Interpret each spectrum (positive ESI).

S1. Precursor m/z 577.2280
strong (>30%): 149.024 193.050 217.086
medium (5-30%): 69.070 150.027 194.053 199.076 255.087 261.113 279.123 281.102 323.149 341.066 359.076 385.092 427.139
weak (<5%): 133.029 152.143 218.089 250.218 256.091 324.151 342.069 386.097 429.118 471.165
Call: C29H37O12+; most likely C29H36O12 as [M+H]+. No structure assigned. Estimated probability 0.73. Elutes at 900 s.
Peak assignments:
m/z 69.070 C5H9+
m/z 149.024 C8H5O3+
m/z 193.050 C10H9O4+
m/z 199.076 C13H11O2+
m/z 217.086 C13H13O3+
m/z 255.087 C12H15O6+
m/z 261.113 C15H17O4+
m/z 279.123 C15H19O5+
m/z 281.102 C14H17O6+
m/z 323.149 C17H23O6+
m/z 341.066 C18H13O7+
m/z 359.076 C18H15O8+
m/z 385.092 C20H17O8+
m/z 427.139 C23H23O8+
m/z 429.118 C22H21O9+

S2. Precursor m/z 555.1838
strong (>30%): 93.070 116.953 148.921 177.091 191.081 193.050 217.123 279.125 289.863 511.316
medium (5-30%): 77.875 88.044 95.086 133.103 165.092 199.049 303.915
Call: Tentative composition C27H32NaO11+. A better scan would help confirm this. Elutes at 897 s.

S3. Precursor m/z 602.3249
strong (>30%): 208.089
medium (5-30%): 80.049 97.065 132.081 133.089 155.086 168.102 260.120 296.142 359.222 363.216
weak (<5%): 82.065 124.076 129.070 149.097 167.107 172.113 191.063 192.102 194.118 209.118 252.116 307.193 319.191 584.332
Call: Fragments with one fitting formula: 168.102 C9H14NO2+, 155.086 C12H11+, 132.081 C9H10N+, 97.065 C6H9O+, 80.049 C5H6N+. Ranked ion formulas (unconfirmed): C33H49NO7P+ 0.36. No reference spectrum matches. Elutes at 925 s.

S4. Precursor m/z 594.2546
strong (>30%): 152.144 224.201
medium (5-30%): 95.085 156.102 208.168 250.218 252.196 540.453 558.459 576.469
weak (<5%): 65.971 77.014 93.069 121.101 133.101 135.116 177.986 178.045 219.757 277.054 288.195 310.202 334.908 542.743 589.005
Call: Tentative composition C29H40NO12+. Another ion of the same compound would help confirm this. Estimated probability 0.76. Elutes at 902 s.
Peak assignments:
m/z 95.085 C7H11+
m/z 152.144 C10H18N+
m/z 156.102 C8H14NO2+
m/z 224.201 C14H26NO+
m/z 252.196 C15H26NO2+
m/z 310.202 C17H28NO4+

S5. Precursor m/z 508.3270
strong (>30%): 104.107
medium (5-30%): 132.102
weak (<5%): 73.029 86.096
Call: Likely CCC=CCC=CCC=CCC=CCC=CCC(=O)OCC(O)COC(OCC[N+](C)(C)C)C(=O)[O-] or a close isomer (C28H45NO7, [M+H]+). Estimated probability 0.71. Elutes at 922 s.
Possible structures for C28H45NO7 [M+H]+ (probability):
CCC=CCC=CCC=CCC=CCC=CCC(=O)OCC(O)COC(OCC[N+](C)(C)C)C(=O)[O-]: 0.71
other: 0.29
Peak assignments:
m/z 86.096 C5H12N+
m/z 104.107 C5H14NO+
m/z 132.102 C6H14NO2+

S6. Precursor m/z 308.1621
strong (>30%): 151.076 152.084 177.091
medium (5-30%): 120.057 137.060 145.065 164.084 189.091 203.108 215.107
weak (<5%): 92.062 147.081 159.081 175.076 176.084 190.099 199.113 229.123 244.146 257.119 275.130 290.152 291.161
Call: Fragments with one fitting formula: 151.076 C9H11O2+, 137.060 C8H9O2+. Ranked ion formulas (unconfirmed): C13H27NO5P+ 0.08. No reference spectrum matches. Elutes at 925 s.

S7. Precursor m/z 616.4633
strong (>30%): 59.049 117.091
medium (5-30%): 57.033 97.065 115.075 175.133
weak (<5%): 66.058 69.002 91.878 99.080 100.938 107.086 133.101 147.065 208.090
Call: Likely PPG (10), CC(O)COC(C)COC(C)COC(C)COC(C)COC(C)COC(C)COC(C)COC(C)COC(C)CO (C30H62O11, [M+NH4]+). Estimated probability 0.80. Elutes at 932 s.
Possible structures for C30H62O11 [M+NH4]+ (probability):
PPG (10), CC(O)COC(C)COC(C)COC(C)COC(C)COC(C)COC(C)COC(C)COC(C)COC(C)CO: 0.80
CC(O)COC(C)COC(C)COC(C)COC(C)COCC(C)OCC(C)OCC(C)OCC(C)OCC(C)O: 0.06
other: 0.14
Peak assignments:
m/z 57.033 C3H5O+
m/z 59.049 C3H7O+
m/z 97.065 C6H9O+
m/z 115.075 C6H11O2+
m/z 117.091 C6H13O2+
m/z 175.133 C9H19O3+

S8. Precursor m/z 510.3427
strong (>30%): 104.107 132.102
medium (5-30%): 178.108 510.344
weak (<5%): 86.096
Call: [M+H]+ of C28H47NO7; a weak lead is LDGCC 18:4, CCC=CCC=CCC=CCC=CCCCCC(=O)OCC(O)COC(OCC[N+](C)(C)C)C(=O)[O-] or something close to it. Class: Fatty Acyls. Estimated probability 0.58. Elutes at 913 s.
Possible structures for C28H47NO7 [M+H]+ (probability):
LDGCC 18:4, CCC=CCC=CCC=CCC=CCCCCC(=O)OCC(O)COC(OCC[N+](C)(C)C)C(=O)[O-]: 0.58
other: 0.42
Peak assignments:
m/z 104.107 C5H14NO+
m/z 132.102 C6H14NO2+
m/z 178.108 C7H16NO4+
m/z 510.344 C28H48NO7+ (precursor)

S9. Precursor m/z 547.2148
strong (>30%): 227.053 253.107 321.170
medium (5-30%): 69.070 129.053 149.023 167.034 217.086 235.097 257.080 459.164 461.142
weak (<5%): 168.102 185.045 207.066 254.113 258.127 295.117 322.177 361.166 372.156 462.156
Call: C26H36NaO11+; most likely C26H36O11 as [M+Na]+. No structure assigned. Estimated probability 0.82. Elutes at 914 s.
Peak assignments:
m/z 69.070 C5H9+
m/z 129.053 C4H10NaO3+
m/z 149.023 C8H5O3+
m/z 167.034 C8H7O4+
m/z 217.086 C13H13O3+
m/z 227.053 C8H12NaO6+
m/z 235.097 C13H15O4+
m/z 253.107 C13H17O5+
m/z 321.170 C18H25O5+
m/z 461.142 C21H26NaO10+ (C5H10O lost)

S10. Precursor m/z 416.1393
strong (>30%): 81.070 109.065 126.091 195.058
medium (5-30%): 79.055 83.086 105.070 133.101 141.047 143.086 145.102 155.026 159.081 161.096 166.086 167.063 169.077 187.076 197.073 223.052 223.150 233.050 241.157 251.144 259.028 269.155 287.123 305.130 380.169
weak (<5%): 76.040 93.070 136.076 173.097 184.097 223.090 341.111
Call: Tentative composition C20H28Cl2NO4+. Estimated probability 0.62. Elutes at 901 s.
Peak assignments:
m/z 76.040 C2H6NO2+
m/z 79.055 C6H7+
m/z 81.070 C6H9+
m/z 83.086 C6H11+
m/z 93.070 C7H9+
m/z 105.070 C8H9+
m/z 109.065 C7H9O+
m/z 126.091 C7H12NO+
m/z 133.101 C10H13+
m/z 136.076 C8H10NO+
m/z 141.047 C8H10Cl+
m/z 143.086 C11H11+
m/z 145.102 C11H13+
m/z 155.026 C8H8ClO+
m/z 159.081 C11H11O+
m/z 161.096 C11H13O+
m/z 166.086 C9H12NO2+
m/z 167.063 C10H12Cl+
m/z 169.077 C10H14Cl+
m/z 173.097 C12H13O+
m/z 184.097 C9H14NO3+
m/z 187.076 C12H11O2+
m/z 195.058 C11H12ClO+
m/z 197.073 C11H14ClO+
m/z 223.052 C12H12ClO2+
m/z 233.050 C11H15Cl2O+
m/z 251.144 C18H19O+
m/z 259.028 C12H13Cl2O2+
m/z 269.155 C18H21O2+
m/z 305.130 C18H22ClO2+

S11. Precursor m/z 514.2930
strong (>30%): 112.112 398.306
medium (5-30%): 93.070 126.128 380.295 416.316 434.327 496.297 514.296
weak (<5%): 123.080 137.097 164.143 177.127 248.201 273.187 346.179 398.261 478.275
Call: Tentatively the lipid LPC 18:5 (C26H44NO7P, [M+H]+). A better scan would help confirm this. Estimated probability 0.60. Elutes at 927 s.
Peak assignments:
m/z 93.070 C7H9+
m/z 112.112 C7H14N+
m/z 126.128 C8H16N+
m/z 164.143 C11H18N+
m/z 416.316 C26H42NO3+ (H3PO4 lost)
m/z 434.327 C26H44NO4+ (HPO3 lost)
m/z 514.296 C26H45NO7P+ (precursor)

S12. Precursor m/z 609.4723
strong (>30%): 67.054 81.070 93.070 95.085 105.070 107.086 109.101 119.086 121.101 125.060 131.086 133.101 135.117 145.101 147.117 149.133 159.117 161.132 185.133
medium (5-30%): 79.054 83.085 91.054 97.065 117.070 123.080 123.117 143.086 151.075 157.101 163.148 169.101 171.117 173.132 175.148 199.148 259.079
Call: Tentative composition C36H65O7+. Estimated probability 0.55. Elutes at 889 s.
Peak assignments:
m/z 67.054 C5H7+
m/z 79.054 C6H7+
m/z 81.070 C6H9+
m/z 83.085 C6H11+
m/z 91.054 C7H7+
m/z 93.070 C7H9+
m/z 95.085 C7H11+
m/z 97.065 C6H9O+
m/z 105.070 C8H9+
m/z 107.086 C8H11+
m/z 109.101 C8H13+
m/z 117.070 C9H9+
m/z 119.086 C9H11+
m/z 121.101 C9H13+
m/z 123.080 C8H11O+
m/z 123.117 C9H15+
m/z 125.060 C7H9O2+
m/z 131.086 C10H11+
m/z 133.101 C10H13+
m/z 135.117 C10H15+
m/z 143.086 C11H11+
m/z 145.101 C11H13+
m/z 147.117 C11H15+
m/z 149.133 C11H17+
m/z 151.075 C9H11O2+
m/z 157.101 C12H13+
m/z 159.117 C12H15+
m/z 161.132 C12H17+
m/z 163.148 C12H19+
m/z 169.101 C13H13+
m/z 171.117 C13H15+
m/z 173.132 C13H17+
m/z 175.148 C13H19+
m/z 185.133 C14H17+
m/z 199.148 C15H19+

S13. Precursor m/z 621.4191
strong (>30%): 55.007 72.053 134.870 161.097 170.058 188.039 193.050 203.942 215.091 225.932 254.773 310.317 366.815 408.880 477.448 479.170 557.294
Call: Ion formula C30H62NaO11+; adduct and structure open. Another ion of the same compound would help confirm this. Elutes at 924 s.

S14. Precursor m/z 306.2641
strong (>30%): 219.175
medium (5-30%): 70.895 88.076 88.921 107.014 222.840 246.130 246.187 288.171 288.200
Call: Tentative composition C16H36NO4+. A better scan would help confirm this. Elutes at 895 s.

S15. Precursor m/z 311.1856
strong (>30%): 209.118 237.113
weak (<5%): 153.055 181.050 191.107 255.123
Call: C17H27O5+; most likely C17H26O5 as [M+H]+. No structure assigned. Estimated probability 0.83. Elutes at 897 s.
Peak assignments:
m/z 153.055 C8H9O3+
m/z 181.050 C9H9O4+
m/z 209.118 C12H17O3+
m/z 237.113 C13H17O4+ (C4H10O lost)

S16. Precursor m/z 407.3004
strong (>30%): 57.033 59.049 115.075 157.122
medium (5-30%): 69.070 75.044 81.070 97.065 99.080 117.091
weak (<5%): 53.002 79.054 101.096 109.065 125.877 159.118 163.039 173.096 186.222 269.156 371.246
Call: Tentatively C=CCOCC(C)OCC(C)OCC(C)OCC(C)OCC(C)OCC(C)O (C21H42O7, [M+H]+). Class: Organooxygen compounds. Estimated probability 0.55. Elutes at 916 s.
Possible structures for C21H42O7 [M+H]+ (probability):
C=CCOCC(C)OCC(C)OCC(C)OCC(C)OCC(C)OCC(C)O: 0.55
other: 0.45
Peak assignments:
m/z 57.033 C3H5O+
m/z 59.049 C3H7O+
m/z 69.070 C5H9+
m/z 75.044 C3H7O2+
m/z 81.070 C6H9+
m/z 97.065 C6H9O+
m/z 99.080 C6H11O+
m/z 115.075 C6H11O2+
m/z 117.091 C6H13O2+
m/z 157.122 C9H17O2+

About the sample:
Source given for the study: environmental samples
Acquired on: Q Exactive
Preparation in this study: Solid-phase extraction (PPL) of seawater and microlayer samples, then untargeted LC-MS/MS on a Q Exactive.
Material: total organic matter
Extract: solid-phase extraction (PPL)
Setting: seaspray mesocosm
Study: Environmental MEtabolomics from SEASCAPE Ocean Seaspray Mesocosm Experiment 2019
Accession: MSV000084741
